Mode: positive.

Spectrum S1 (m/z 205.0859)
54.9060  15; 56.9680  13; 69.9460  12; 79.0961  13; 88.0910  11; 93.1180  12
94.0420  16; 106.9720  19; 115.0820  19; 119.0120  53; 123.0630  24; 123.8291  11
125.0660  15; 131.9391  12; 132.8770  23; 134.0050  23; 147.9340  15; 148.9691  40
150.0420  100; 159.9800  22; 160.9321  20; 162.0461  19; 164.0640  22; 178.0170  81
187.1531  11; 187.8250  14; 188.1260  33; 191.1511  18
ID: Tentative composition C12H13O3+. Some main peaks are unassigned, so the spectrum may be mixed. Elutes at 51.3 min.

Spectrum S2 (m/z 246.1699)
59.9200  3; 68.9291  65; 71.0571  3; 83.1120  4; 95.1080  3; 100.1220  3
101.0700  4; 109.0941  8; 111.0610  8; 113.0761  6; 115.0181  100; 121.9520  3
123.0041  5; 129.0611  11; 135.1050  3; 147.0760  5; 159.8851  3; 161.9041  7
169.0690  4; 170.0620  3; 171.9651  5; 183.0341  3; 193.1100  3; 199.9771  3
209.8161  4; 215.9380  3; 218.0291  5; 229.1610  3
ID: The ion is C12H24NO4+. This scan alone may not settle the call. Elutes at 51.3 min.

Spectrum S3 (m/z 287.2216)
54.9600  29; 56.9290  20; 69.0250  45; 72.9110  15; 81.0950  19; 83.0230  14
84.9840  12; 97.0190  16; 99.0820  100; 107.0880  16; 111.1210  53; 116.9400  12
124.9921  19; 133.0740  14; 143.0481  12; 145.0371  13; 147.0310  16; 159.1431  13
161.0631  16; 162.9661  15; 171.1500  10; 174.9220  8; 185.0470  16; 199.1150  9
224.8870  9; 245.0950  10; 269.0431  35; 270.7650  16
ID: Tentative composition C16H31O4+. Some main peaks are unassigned, so the spectrum may be mixed. Elutes at 51.3 min.

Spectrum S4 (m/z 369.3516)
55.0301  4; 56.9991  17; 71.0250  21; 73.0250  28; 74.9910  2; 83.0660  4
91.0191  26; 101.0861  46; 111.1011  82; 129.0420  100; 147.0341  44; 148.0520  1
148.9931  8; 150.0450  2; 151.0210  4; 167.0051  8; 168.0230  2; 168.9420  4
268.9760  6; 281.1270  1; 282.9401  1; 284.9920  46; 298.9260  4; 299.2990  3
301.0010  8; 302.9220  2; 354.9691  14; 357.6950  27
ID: Tentative composition C27H45+. May be an in-source fragment. Some main peaks are unassigned, so the spectrum may be mixed. Elutes at 51.3 min.

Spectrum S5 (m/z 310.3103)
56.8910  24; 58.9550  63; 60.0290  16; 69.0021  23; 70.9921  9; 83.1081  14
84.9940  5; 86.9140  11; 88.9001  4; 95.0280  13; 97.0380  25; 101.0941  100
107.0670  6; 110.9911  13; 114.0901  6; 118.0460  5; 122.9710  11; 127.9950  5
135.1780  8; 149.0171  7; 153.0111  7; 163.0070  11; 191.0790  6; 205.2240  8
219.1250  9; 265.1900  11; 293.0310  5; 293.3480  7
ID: Tentative composition C20H40NO+. Some main peaks are unassigned, so the spectrum may be mixed. Elutes at 51.3 min.

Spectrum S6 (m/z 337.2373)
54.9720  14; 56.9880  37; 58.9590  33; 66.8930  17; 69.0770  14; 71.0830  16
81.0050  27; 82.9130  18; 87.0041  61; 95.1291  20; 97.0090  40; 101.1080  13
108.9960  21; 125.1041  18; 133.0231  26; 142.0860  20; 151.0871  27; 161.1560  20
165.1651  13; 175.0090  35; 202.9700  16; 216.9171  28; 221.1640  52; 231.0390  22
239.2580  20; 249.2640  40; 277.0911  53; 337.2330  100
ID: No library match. Formula: undetermined. Elutes at 51.3 min.

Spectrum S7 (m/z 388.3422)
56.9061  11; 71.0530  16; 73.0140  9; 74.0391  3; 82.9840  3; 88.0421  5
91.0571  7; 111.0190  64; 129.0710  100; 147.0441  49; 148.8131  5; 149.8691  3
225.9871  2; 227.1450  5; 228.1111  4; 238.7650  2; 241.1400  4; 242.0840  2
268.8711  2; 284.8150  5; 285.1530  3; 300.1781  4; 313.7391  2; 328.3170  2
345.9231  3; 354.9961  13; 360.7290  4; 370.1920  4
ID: Tentative composition C22H46NO4+. Elutes at 51.3 min.

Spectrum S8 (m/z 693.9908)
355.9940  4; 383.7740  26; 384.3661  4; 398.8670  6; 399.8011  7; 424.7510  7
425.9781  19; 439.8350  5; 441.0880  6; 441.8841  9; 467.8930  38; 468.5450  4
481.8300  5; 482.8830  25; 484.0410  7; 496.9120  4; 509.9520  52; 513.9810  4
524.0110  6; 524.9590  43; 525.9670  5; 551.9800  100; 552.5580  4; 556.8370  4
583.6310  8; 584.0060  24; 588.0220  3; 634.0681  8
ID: Reads as inorganic or metal-containing ion. Estimated probability 0.65. Elutes at 51.3 min.

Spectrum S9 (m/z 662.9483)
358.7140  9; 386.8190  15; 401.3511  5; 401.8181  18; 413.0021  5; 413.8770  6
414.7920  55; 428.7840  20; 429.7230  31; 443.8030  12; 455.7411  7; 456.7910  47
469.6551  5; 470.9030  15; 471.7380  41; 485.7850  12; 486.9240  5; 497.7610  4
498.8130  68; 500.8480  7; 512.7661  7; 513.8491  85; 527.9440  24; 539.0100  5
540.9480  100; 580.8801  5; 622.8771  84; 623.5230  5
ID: Reads as inorganic or metal-containing ion. Estimated probability 0.65. Elutes at 51.3 min.

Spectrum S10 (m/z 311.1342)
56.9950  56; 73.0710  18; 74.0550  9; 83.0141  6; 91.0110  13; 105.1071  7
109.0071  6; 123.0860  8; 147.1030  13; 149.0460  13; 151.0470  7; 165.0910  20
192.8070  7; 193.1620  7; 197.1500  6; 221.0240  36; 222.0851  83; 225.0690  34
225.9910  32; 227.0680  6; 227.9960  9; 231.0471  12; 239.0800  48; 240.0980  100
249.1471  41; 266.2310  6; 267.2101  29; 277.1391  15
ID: Reads as siloxane background ion. This scan alone may not settle the call. Estimated probability 0.93. Elutes at 51.3 min.

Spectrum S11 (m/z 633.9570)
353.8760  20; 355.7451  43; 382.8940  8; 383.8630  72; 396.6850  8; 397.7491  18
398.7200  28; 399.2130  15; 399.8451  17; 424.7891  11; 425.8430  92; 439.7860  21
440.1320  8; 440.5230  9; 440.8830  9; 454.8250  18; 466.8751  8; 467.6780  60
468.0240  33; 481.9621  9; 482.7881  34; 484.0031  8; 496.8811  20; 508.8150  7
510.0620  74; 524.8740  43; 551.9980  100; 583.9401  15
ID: Reads as inorganic or metal-containing ion. Estimated probability 0.65. Elutes at 51.4 min.

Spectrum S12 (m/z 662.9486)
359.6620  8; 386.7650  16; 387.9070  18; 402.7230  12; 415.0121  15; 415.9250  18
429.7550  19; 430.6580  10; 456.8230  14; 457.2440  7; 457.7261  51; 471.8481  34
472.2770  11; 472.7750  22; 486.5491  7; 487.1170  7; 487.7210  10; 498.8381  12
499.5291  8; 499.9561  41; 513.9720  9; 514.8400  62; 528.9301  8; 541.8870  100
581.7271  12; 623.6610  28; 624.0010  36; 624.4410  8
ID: Reads as inorganic or metal-containing ion. Estimated probability 0.65. Elutes at 51.4 min.

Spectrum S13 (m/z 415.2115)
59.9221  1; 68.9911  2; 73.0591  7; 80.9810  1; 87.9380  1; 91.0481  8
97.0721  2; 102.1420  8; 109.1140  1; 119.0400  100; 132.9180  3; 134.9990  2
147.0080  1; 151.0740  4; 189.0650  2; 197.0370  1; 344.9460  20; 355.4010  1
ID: Tentative composition C24H31O6+. This scan alone may not settle the call. Some main peaks are unassigned, so the spectrum may be mixed. Elutes at 51.4 min.

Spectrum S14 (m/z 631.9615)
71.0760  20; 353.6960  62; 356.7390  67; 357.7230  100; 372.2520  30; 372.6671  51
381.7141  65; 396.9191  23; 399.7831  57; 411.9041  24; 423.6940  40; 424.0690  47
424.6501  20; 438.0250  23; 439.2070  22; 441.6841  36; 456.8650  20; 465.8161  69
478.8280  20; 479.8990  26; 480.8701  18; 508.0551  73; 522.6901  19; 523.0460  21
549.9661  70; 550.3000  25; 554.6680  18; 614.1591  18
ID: Reads as inorganic or metal-containing ion. Estimated probability 0.65. Elutes at 51.4 min.

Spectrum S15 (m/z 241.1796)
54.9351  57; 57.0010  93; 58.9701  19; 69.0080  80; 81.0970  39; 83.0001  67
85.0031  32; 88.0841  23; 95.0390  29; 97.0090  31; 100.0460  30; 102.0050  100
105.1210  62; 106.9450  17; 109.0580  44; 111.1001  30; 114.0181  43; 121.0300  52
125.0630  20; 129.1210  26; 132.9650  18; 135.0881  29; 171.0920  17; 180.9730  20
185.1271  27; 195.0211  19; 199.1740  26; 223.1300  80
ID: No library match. Formula: undetermined. Elutes at 51.4 min.

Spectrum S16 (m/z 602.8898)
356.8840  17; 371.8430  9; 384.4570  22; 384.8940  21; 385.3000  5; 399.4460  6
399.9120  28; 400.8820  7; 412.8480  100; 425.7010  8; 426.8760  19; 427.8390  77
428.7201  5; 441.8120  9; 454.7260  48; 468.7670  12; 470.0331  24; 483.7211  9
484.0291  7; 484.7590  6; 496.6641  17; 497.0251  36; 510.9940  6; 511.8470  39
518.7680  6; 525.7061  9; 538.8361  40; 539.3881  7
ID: Reads as inorganic or metal-containing ion. Estimated probability 0.65. Elutes at 51.4 min.

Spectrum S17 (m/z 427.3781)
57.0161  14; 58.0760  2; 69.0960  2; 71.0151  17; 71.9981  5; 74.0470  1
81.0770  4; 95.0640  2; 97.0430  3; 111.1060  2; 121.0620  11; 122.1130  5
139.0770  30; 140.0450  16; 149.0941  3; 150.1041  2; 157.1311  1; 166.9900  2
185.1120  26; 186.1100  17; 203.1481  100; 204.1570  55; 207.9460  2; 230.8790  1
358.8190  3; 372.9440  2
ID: The ion is C26H51O4+. This scan alone may not settle the call. Some main peaks are unassigned, so the spectrum may be mixed. Elutes at 51.4 min.

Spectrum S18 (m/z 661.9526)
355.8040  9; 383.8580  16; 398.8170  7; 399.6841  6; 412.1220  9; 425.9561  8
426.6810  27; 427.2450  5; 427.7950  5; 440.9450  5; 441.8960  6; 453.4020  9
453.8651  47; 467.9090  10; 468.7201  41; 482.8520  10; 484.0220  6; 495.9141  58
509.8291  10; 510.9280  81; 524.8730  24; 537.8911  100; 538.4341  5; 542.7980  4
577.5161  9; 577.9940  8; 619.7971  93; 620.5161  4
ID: Reads as inorganic or metal-containing ion. Estimated probability 0.65. Elutes at 51.4 min.

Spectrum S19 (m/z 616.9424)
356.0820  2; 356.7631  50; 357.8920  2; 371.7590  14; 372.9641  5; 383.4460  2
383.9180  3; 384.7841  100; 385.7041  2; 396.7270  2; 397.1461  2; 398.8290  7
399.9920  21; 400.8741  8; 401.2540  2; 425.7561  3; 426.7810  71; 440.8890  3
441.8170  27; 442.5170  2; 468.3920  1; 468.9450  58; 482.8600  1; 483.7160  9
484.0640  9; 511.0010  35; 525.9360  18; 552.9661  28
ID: Reads as inorganic or metal-containing ion. Estimated probability 0.65. Elutes at 51.4 min.

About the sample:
Organism: Homo sapiens
Instrument: Orbitrap Eclipse
Method: MS/MS in quadrupole linear ion trap
Material: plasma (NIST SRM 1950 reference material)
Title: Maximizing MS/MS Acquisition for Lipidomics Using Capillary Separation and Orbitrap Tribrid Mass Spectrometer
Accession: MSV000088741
